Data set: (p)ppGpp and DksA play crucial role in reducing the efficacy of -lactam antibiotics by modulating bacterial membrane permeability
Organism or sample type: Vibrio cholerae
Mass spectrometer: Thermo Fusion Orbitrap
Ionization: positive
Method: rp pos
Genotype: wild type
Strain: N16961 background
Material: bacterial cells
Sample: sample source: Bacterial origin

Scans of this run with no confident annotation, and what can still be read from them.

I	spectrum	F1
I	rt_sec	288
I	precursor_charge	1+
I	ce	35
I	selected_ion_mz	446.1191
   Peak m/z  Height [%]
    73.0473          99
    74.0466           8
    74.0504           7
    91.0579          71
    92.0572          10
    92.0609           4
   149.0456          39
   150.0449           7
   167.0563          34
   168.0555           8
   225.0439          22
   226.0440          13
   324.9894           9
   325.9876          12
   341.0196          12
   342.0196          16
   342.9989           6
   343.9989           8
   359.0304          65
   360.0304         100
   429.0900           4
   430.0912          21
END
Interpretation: Likely siloxane background ion.

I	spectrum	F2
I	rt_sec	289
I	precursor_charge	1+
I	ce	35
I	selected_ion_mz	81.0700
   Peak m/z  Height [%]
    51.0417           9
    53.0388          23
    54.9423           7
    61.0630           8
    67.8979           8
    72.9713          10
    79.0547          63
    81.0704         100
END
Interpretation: Ion formula C6H9+; adduct and structure open. This scan alone may not settle the call.

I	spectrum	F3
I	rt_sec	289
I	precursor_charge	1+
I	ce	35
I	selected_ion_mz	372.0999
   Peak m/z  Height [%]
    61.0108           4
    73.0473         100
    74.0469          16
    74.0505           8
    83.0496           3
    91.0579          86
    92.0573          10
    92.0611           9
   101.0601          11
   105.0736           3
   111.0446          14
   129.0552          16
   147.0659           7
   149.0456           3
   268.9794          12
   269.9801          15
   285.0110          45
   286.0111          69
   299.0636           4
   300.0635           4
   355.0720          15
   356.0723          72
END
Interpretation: By mass alone: 129.0552 C6H9O3+, 111.0446 C6H7O2+, 101.0601 C5H9O2+.

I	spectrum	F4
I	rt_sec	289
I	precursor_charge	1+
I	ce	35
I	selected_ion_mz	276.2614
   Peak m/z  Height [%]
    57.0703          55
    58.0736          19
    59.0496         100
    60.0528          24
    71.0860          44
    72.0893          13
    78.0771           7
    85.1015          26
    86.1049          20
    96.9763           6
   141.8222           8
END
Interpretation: Ion C16H35O3+, likely [M+H]+ of C16H34O3; structure open. What was isolated is the M+1 isotope of that ion.

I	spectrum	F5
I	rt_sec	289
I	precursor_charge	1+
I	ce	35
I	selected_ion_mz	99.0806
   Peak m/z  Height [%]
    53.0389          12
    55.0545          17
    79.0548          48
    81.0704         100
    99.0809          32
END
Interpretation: Ion C6H11O+, likely [M+H]+ of C6H10O; structure open.
Structure candidates for C6H10O [M+H]+, most likely first: Cyclohexanone, O=C1CCCCC1 0.21; 3-methylcyclopentanone, CC1CCC(=O)C1 0.08; 4-hexen-3-one, CC=CC(=O)CC 0.07; something else 0.64

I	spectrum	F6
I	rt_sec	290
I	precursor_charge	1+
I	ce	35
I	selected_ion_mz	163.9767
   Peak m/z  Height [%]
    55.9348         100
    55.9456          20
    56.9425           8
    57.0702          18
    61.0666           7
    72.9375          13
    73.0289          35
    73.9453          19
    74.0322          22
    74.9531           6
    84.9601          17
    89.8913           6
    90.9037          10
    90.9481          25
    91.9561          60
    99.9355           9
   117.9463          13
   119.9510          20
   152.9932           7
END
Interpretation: Likely inorganic or metal-containing ion.

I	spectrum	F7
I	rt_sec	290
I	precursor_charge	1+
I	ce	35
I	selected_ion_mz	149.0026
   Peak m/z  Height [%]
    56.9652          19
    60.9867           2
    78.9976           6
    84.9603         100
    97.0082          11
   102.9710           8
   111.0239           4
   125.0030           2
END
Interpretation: Probably not a sample metabolite as such: calcium adduct ion, CaC5H5N2O+.

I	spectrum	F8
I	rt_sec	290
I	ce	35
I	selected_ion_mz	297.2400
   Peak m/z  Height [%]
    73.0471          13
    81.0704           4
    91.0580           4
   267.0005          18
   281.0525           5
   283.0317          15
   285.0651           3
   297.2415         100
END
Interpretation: Ion formula C16H34NaO3+; adduct and structure open. This ion alone may not settle the call.

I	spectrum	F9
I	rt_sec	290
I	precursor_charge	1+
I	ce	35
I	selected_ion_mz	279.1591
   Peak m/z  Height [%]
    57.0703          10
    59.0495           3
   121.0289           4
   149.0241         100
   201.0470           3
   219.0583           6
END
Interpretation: [M+H]+ of C16H22O4; probably Dibutyl phthalate, CCCCOC(=O)c1ccccc1C(=O)OCCCC or a near isomer. Likely class: Benzene and substituted derivatives.
Structure candidates for C16H22O4 [M+H]+, most likely first: Dibutyl phthalate, CCCCOC(=O)c1ccccc1C(=O)OCCCC 0.82; Diisobutyl phthalate, CC(C)COC(=O)c1ccccc1C(=O)OCC(C)C 0.06; something else 0.12

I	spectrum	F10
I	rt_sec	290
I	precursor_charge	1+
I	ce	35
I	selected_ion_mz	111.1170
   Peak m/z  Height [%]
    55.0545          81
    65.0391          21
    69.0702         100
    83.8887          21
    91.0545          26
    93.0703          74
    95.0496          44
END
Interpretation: Peaks explained: 69.0702 C5H9+, 55.0545 C4H7+. Ion formula C8H15+; adduct and structure open.

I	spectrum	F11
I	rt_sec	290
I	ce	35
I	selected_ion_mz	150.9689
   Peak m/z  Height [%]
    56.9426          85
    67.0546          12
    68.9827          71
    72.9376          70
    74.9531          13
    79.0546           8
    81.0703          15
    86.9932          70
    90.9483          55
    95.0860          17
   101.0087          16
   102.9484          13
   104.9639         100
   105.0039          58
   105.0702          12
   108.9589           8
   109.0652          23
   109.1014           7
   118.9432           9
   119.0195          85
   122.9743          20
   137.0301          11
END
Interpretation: Probably not a sample metabolite as such: iron adduct ion, FeC2H7O4+.

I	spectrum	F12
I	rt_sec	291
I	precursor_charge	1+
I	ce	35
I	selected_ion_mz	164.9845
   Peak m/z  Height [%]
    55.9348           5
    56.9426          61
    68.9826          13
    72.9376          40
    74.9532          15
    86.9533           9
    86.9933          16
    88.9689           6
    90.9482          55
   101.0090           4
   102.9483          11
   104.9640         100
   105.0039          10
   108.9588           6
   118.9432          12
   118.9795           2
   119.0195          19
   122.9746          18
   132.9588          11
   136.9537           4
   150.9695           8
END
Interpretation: Likely inorganic or metal-containing ion.

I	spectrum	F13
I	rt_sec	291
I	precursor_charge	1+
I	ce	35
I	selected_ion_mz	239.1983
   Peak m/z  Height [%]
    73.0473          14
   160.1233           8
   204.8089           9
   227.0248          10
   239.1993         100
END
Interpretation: Likely siloxane background ion. This scan alone may not settle the call.

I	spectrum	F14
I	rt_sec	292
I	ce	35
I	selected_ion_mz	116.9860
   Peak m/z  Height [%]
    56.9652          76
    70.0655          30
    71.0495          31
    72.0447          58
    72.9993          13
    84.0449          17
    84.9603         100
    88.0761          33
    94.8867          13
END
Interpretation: Likely inorganic or metal-containing ion. This scan alone may not settle the call.

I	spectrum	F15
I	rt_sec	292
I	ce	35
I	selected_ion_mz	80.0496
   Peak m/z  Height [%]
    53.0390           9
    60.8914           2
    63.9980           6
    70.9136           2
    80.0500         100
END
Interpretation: Ion formula C5H6N+; adduct and structure open.
